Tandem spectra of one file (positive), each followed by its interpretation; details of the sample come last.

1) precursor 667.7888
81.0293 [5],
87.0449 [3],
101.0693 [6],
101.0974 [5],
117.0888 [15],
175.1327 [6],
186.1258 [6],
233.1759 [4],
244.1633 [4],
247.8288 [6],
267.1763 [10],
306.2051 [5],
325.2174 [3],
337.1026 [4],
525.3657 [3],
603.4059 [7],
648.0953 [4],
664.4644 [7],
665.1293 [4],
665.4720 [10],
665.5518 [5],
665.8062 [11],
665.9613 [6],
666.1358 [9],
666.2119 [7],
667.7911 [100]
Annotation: Likely inorganic or metal-containing ion. This scan alone may not settle the call. (p = 0.78). Retention time: 9.9 min.

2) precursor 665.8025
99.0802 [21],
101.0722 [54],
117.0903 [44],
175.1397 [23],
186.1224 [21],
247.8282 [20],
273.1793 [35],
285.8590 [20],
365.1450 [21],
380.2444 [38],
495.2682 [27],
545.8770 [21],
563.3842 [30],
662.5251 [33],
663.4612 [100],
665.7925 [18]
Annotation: Likely inorganic or metal-containing ion. This scan alone may not settle the call. (p = 0.78). Retention time: 9.9 min.

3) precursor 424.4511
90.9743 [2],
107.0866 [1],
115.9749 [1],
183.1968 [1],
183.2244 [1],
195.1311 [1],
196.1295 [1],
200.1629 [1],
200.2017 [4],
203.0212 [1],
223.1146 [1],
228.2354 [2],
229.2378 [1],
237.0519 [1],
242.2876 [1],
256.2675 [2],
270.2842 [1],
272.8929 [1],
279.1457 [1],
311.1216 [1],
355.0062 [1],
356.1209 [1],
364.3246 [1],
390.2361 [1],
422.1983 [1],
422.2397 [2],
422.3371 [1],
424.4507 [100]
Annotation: Ion formula probably C28H58NO+. This scan alone may not settle the call. Retention time: 9.9 min.

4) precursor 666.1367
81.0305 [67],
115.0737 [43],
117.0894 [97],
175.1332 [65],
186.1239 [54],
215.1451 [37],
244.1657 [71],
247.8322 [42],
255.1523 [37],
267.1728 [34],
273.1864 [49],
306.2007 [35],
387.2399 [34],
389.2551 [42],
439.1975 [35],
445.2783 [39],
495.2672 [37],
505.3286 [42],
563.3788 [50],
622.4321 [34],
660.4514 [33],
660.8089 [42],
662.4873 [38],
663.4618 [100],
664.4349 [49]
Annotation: Likely inorganic or metal-containing ion. This scan alone may not settle the call. (p = 0.64). Retention time: 9.9 min.

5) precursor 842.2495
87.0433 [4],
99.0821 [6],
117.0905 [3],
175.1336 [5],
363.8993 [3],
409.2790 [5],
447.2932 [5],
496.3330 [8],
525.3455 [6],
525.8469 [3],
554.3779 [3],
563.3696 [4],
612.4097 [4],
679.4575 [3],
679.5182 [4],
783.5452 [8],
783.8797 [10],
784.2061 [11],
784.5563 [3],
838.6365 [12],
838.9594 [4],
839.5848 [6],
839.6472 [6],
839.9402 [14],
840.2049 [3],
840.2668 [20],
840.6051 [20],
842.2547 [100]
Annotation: Small ions: 117.0905 C6H13O2+, 87.0433 C4H7O2+. Retention time: 10.0 min.

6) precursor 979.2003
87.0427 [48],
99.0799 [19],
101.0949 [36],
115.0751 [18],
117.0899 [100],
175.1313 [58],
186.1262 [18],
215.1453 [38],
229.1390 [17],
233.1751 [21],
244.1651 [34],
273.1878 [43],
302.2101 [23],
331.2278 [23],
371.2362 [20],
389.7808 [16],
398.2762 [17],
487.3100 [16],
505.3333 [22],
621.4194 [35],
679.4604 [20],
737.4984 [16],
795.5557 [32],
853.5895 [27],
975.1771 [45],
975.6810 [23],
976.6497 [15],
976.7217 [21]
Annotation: Small ions: 115.0751 C6H11O2+, 99.0799 C6H11O+. Retention time: 10.0 min.

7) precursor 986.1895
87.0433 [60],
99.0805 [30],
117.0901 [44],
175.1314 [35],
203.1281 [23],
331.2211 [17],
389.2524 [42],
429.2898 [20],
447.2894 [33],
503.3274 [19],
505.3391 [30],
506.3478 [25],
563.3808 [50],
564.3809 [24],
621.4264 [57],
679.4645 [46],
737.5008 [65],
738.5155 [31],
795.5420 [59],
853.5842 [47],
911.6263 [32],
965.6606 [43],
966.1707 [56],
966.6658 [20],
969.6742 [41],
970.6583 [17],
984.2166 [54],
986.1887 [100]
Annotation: Small ions: 117.0901 C6H13O2+, 87.0433 C4H7O2+. Retention time: 10.0 min.

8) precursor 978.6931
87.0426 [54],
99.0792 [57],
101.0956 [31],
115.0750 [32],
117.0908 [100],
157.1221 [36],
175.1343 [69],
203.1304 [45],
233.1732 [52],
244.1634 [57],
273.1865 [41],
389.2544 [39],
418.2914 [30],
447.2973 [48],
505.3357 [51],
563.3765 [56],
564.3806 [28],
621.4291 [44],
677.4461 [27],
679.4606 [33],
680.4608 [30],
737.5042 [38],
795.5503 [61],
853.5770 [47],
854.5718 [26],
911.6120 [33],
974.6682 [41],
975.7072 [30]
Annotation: Small ions: 157.1221 C9H17O2+, 117.0908 C6H13O2+, 115.0750 C6H11O2+, 101.0956 C6H13O+. Retention time: 10.1 min.

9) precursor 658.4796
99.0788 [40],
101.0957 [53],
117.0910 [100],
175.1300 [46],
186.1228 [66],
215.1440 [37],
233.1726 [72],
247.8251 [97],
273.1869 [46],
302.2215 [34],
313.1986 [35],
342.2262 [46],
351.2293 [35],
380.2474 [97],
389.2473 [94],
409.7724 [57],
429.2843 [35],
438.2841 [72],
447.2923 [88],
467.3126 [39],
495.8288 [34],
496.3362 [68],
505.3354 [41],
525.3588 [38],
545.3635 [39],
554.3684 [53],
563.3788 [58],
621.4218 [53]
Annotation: Small ions: 101.0957 C6H13O+. Retention time: 10.1 min.

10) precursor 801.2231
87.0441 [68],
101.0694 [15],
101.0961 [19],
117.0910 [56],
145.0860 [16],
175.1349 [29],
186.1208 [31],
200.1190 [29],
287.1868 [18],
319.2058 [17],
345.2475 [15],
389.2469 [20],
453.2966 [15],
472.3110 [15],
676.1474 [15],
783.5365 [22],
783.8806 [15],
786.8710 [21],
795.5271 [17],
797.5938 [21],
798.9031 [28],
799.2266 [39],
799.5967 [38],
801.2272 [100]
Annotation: Small ions: 117.0910 C6H13O2+, 101.0961 C6H13O+, 87.0441 C4H7O2+. Retention time: 10.1 min.

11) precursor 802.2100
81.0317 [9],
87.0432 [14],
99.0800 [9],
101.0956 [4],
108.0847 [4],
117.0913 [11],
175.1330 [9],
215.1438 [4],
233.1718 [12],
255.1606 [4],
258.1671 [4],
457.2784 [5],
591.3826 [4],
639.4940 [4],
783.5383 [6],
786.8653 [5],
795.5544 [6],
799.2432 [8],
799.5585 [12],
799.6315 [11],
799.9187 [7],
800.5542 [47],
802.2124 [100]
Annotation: Small ions: 101.0956 C6H13O+, 99.0800 C6H11O+, 87.0432 C4H7O2+. Retention time: 10.2 min.

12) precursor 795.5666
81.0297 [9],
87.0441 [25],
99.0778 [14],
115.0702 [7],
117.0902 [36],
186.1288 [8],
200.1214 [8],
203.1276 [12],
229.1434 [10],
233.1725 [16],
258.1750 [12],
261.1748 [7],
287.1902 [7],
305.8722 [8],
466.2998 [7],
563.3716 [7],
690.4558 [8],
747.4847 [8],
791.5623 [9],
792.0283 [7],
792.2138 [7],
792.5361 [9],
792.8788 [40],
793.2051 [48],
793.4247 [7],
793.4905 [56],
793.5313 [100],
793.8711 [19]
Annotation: Small ions: 117.0902 C6H13O2+, 87.0441 C4H7O2+. Retention time: 10.2 min.

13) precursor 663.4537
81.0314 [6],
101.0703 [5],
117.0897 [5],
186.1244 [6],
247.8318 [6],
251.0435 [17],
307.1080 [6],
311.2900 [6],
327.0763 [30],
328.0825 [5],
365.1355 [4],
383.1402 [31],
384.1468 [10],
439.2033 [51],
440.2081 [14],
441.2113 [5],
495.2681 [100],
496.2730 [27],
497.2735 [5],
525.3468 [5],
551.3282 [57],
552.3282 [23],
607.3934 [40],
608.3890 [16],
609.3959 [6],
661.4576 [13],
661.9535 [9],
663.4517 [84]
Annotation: Ion formula C42H64O4P+; adduct and structure open. Retention time: 10.3 min.

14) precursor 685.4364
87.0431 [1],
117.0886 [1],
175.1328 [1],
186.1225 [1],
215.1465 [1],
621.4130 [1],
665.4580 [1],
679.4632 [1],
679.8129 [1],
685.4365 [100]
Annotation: Ion formula probably C42H63NaO4P+. Another ion of the same compound would help confirm this. Retention time: 10.3 min.

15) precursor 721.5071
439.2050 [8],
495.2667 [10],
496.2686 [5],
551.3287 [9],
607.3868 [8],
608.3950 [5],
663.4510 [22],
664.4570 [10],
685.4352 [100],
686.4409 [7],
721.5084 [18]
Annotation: Ion formula probably C44H70N2O4P+. Another ion of the same compound would help confirm this. Much of the strong signal is not assigned to this ion. Retention time: 10.3 min.

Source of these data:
Species: Homo sapiens
Instrument: maXis
Sample metadata: material: feces
Project: Danone fermentation study
